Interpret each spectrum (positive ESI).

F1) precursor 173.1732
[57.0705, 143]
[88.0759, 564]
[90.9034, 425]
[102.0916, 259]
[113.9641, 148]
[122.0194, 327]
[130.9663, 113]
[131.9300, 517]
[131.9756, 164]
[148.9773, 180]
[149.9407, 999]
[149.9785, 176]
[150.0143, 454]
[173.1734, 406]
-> Ion formula C10H22NO+; adduct and structure open. The selected precursor is its M+1 isotope peak. Retention 5.1 min.

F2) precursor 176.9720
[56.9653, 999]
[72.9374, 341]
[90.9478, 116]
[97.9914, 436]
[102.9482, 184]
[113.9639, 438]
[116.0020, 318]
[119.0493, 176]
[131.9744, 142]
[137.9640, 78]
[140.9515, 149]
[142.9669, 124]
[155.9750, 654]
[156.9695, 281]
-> Reads as inorganic or metal-containing ion. (p = 0.80). Retention 3.2 min.

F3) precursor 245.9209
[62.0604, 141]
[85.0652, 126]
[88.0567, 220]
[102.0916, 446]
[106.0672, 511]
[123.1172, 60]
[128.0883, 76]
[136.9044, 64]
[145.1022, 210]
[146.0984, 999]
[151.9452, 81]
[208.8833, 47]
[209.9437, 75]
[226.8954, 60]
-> No confident formula. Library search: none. Retention 0.3 min.

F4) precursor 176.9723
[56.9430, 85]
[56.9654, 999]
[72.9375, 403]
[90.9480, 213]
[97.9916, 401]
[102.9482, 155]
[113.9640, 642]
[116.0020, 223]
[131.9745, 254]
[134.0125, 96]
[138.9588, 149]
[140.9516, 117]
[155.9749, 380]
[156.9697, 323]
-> Reads as inorganic or metal-containing ion. (p = 0.80). Retention 4.9 min.

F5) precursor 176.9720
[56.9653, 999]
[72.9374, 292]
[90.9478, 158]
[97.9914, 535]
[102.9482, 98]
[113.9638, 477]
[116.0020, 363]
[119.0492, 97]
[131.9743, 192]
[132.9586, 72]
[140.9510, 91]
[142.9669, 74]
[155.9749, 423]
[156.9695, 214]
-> Reads as inorganic or metal-containing ion. (p = 0.80). Retention 3.9 min.

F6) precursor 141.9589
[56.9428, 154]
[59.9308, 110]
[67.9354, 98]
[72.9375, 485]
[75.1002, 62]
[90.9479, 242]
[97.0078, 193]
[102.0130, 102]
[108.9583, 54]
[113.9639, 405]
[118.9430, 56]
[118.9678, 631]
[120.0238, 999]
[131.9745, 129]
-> Reads as inorganic or metal-containing ion. (p = 0.80). Retention 3.3 min.

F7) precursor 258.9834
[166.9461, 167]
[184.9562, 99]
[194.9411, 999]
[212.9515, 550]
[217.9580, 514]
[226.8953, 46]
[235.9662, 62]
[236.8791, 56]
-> Reads as inorganic or metal-containing ion. (p = 0.80). Retention 0.4 min.

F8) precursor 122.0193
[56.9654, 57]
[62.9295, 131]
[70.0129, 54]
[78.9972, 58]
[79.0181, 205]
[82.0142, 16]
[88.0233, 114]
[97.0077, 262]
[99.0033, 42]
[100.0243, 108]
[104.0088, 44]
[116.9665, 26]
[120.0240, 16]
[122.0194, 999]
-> Losses from the precursor: H2O to 104.0088. No confident formula. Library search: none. Retention 2.7 min.

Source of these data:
Acquired on: Q Exactive
Material: Sigma chemical standard mixture
Method: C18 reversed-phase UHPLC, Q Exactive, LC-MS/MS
Run type: standard
Dataset: ONR - Primary - Standards
MassIVE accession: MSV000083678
